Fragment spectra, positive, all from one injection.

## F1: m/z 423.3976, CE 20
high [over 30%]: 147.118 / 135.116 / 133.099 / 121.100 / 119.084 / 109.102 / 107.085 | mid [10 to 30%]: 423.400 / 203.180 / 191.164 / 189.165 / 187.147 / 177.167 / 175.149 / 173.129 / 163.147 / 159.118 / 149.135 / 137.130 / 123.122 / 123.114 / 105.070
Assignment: Tentative composition C31H51+. RT = 527 s.
Assigned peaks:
105.070 C8H9+
107.085 C8H11+
109.102 C8H13+
135.116 C10H15+
163.147 C12H19+
175.149 C13H19+
187.147 C14H19+
203.180 C15H23+
423.400 C31H51+ precursor

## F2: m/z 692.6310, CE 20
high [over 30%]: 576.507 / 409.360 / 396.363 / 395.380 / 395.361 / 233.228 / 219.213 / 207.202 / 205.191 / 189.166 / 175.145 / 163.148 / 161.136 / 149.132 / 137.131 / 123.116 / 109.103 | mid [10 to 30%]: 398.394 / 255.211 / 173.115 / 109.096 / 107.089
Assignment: Tentative composition C47H82NO2+. Some main peaks are unassigned, so the spectrum may be mixed. RT = 528 s

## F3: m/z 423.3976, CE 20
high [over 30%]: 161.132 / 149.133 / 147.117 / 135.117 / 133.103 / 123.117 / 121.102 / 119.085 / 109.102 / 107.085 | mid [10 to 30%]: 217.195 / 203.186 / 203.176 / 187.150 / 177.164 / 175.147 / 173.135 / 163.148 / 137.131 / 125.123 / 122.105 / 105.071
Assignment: Tentative composition C31H51+. RT = 528 s.
Assigned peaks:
105.071 C8H9+
107.085 C8H11+
109.102 C8H13+
119.085 C9H11+
123.117 C9H15+
135.117 C10H15+
147.117 C11H15+
149.133 C11H17+
161.132 C12H17+
163.148 C12H19+
177.164 C13H21+
217.195 C16H25+

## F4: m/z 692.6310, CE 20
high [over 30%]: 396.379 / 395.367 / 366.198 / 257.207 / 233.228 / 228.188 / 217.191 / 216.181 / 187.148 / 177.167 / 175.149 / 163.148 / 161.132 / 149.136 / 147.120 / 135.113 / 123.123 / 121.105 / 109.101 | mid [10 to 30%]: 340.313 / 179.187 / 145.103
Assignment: Tentative composition C47H82NO2+. Some main peaks are unassigned, so the spectrum may be mixed. RT = 528 s

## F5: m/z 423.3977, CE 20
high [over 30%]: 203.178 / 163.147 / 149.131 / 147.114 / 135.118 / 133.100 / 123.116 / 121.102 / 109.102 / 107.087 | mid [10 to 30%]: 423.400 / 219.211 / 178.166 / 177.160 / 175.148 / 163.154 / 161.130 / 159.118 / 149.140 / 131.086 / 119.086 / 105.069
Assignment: Tentative composition C31H51+. RT = 529 s.
Assigned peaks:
105.069 C8H9+
109.102 C8H13+
119.086 C9H11+
123.116 C9H15+
131.086 C10H11+
133.100 C10H13+
135.118 C10H15+
159.118 C12H15+
163.147 C12H19+
175.148 C13H19+
203.178 C15H23+
219.211 C16H27+
423.400 C31H51+ precursor

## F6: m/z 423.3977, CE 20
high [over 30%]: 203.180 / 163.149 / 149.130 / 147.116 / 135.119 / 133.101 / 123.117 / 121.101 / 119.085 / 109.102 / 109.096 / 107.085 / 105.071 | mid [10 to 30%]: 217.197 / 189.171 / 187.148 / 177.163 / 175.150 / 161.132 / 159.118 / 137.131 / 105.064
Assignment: Fragments with one fitting formula: 163.149 C12H19+, 133.101 C10H13+, 123.117 C9H15+, 105.071 C8H9+. RT = 529 s

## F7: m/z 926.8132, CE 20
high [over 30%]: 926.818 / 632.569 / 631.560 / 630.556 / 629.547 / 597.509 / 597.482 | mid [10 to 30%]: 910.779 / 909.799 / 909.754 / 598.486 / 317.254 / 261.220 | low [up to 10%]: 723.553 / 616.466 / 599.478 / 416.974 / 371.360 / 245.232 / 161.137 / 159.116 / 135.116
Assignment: Ion formula C59H108NO6+; adduct and structure open. A better scan would help confirm this. RT = 529 s

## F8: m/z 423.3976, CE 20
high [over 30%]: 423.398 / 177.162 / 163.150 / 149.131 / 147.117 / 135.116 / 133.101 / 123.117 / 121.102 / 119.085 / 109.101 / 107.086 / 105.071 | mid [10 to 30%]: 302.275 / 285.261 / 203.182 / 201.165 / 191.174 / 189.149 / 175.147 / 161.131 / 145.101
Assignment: Tentative composition C31H51+. RT = 530 s.
Assigned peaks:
105.071 C8H9+
107.086 C8H11+
109.101 C8H13+
119.085 C9H11+
123.117 C9H15+
133.101 C10H13+
135.116 C10H15+
145.101 C11H13+
147.117 C11H15+
175.147 C13H19+
201.165 C15H21+
423.398 C31H51+ precursor

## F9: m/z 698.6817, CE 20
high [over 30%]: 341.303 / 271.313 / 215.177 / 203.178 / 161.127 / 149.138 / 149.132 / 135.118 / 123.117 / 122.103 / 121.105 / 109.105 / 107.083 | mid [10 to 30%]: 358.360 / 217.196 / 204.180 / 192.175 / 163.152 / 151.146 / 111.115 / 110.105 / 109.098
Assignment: Tentative composition C47H88NO2+. A better scan would help confirm this. Some main peaks are unassigned, so the spectrum may be mixed. RT = 530 s

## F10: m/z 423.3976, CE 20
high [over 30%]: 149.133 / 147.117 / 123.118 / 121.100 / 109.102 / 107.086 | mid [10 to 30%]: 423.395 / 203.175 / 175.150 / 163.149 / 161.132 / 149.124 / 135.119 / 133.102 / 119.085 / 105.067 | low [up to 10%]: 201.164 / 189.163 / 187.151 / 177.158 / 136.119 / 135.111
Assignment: Tentative composition C31H51+. RT = 530 s.
Assigned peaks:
107.086 C8H11+
109.102 C8H13+
119.085 C9H11+
123.118 C9H15+
133.102 C10H13+
147.117 C11H15+
149.133 C11H17+
161.132 C12H17+
163.149 C12H19+
189.163 C14H21+
201.164 C15H21+
423.395 C31H51+ precursor

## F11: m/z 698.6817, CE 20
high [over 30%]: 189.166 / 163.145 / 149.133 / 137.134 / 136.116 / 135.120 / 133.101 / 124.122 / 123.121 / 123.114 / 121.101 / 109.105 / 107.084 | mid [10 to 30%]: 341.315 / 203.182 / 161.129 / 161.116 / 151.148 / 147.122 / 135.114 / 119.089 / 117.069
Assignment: Tentative composition C47H88NO2+. Some main peaks are unassigned, so the spectrum may be mixed. RT = 530 s

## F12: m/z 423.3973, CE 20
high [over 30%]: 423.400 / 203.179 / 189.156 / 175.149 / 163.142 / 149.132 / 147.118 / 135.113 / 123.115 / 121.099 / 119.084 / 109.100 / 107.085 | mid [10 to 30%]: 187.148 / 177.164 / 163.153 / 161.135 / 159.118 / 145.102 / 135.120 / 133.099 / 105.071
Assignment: Tentative composition C31H51+. May be an in-source fragment. RT = 531 s

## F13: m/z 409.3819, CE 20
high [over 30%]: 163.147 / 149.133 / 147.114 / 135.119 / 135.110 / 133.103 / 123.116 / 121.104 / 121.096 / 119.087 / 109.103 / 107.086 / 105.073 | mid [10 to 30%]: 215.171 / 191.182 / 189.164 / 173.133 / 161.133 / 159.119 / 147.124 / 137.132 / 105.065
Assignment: Tentative composition C30H49+. A better scan would help confirm this. RT = 531 s

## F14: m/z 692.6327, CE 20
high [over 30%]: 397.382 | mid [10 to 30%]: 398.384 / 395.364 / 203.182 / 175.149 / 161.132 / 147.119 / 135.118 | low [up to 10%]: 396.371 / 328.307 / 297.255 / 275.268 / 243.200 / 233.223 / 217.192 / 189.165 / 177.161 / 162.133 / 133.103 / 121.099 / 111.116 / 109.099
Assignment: C47H82NO2+; most likely C47H78O2 as [M+NH4]+. No structure assigned. A better scan would help confirm this. RT = 531 s.
Candidates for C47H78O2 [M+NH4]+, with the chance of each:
CCCCCC=CCC=CCC=CCCCCC(=O)OC1CCC2(C)C(=CCC3C2CCC2(C)C(C(C)CCC(CC)C(C)C)CCC32)C1: 15%
SE 29:1/18:3, CCC=CCC=CCC=CCCCCCCCC(=O)OC1CCC2(C)C(=CCC3C2CCC2(C)C(C(C)CCC(CC)C(C)C)CCC32)C1: 12%
CCC=CCC=CCC=CCCCCCCCCC(=O)OC1CCC2(C)C(=CCC3C2CCC2(C)C(C(C)CCC(C)C(C)C)CCC32)C1: 8%
SE 29:2/18:2, CCCCCC=CCC=CCCCCCCCC(=O)OC1CCC2(C)C(=CCC3C2CCC2(C)C(C(C)C=CC(CC)C(C)C)CCC32)C1: 3%
not listed: 62%
Assigned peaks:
111.116 C8H15+
135.118 C10H15+
161.132 C12H17+
175.149 C13H19+
189.165 C14H21+
395.364 C29H47+
397.382 C29H49+

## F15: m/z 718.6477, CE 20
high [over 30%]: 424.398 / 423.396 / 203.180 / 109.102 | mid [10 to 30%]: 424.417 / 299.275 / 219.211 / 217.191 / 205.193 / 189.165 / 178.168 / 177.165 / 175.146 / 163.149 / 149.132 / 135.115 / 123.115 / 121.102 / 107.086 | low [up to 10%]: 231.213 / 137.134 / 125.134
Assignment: A weak lead: CE 22:4, C49H80O2, [M+NH4]+. A better scan would help confirm this. RT = 532 s.
Assigned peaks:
107.086 C8H11+
109.102 C8H13+
149.132 C11H17+
163.149 C12H19+
177.165 C13H21+
203.180 C15H23+
219.211 C16H27+
299.275 C22H35+
423.396 C31H51+
424.417 C27H54NO2+

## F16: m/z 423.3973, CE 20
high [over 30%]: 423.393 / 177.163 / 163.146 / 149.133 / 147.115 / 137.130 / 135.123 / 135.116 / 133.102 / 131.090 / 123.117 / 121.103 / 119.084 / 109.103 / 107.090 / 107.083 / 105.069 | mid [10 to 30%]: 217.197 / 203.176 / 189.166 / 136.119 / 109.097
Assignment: Tentative composition C31H51+. May be an in-source fragment. Some main peaks are unassigned, so the spectrum may be mixed. RT = 532 s

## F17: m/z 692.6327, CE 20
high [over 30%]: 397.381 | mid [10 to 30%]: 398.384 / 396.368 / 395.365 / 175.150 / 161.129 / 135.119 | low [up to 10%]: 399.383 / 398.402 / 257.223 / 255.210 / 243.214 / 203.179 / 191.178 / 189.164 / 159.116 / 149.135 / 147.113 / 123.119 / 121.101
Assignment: [M+NH4]+ of C47H78O2; probably SE 29:1/18:3, CCC=CCC=CCC=CCCCCCCCC(=O)OC1CCC2(C)C(=CCC3C2CCC2(C)C(C(C)CCC(CC)C(C)C)CCC32)C1 or a near isomer. Class: Steroids and steroid derivatives. RT = 532 s.
Candidates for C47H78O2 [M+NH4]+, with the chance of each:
SE 29:1/18:3, CCC=CCC=CCC=CCCCCCCCC(=O)OC1CCC2(C)C(=CCC3C2CCC2(C)C(C(C)CCC(CC)C(C)C)CCC32)C1: 14%
CCCCCC=CCC=CCC=CCCCCC(=O)OC1CCC2(C)C(=CCC3C2CCC2(C)C(C(C)CCC(CC)C(C)C)CCC32)C1: 14%
CCC=CCC=CCC=CCCCCCCCCC(=O)OC1CCC2(C)C(=CCC3C2CCC2(C)C(C(C)CCC(C)C(C)C)CCC32)C1: 7%
not listed: 65%
Assigned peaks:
159.116 C12H15+
189.164 C14H21+
191.178 C14H23+
203.179 C15H23+
255.210 C19H27+
395.365 C29H47+
397.381 C29H49+
398.402 C25H52NO2+

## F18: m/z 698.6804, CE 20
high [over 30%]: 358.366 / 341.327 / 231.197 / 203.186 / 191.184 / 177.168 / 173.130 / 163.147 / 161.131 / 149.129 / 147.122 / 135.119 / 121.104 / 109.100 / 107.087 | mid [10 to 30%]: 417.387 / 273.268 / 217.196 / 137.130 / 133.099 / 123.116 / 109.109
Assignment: Tentative composition C47H88NO2+. Some main peaks are unassigned, so the spectrum may be mixed. RT = 532 s

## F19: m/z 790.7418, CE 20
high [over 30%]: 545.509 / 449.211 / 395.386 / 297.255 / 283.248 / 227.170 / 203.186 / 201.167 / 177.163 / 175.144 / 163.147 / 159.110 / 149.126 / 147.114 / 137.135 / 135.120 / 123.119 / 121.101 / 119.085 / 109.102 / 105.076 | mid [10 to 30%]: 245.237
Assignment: Tentative composition C54H96NO2+. Some main peaks are unassigned, so the spectrum may be mixed. RT = 532 s

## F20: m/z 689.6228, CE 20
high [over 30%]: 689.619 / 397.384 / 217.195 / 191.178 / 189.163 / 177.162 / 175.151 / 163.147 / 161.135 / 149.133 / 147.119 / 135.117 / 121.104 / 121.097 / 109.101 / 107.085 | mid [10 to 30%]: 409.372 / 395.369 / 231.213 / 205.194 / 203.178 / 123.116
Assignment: Tentative composition C48H81O2+. RT = 534 s.
Assigned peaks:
107.085 C8H11+
109.101 C8H13+
123.116 C9H15+
135.117 C10H15+
149.133 C11H17+
189.163 C14H21+
191.178 C14H23+
203.178 C15H23+
205.194 C15H25+
217.195 C16H25+
395.369 C29H47+
397.384 C29H49+
689.619 C48H81O2+ precursor

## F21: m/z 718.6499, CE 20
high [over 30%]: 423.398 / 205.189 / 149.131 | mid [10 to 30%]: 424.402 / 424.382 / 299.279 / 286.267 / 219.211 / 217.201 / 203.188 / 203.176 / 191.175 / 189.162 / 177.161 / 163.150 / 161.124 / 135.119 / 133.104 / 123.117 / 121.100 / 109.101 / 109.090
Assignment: Tentative composition C49H84NO2+. A better scan would help confirm this. RT = 534 s

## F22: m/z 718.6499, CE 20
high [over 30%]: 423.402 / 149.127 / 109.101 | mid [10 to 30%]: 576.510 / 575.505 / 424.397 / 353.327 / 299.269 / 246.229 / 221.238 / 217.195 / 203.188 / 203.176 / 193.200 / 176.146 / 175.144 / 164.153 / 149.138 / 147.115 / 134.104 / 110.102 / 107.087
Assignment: Ion formula C49H84NO2+; adduct and structure open. Some main peaks are unassigned, so the spectrum may be mixed. RT = 535 s

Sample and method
Listed for the study as a whole: Oryza sativa, blank sample, Lactuca sativa var. capitata, Allium cepa
Instrument: Waters Xevo G2 Q-Tof
Sample: organism: Musa x paradisiaca; tissue: pericarp
Dataset: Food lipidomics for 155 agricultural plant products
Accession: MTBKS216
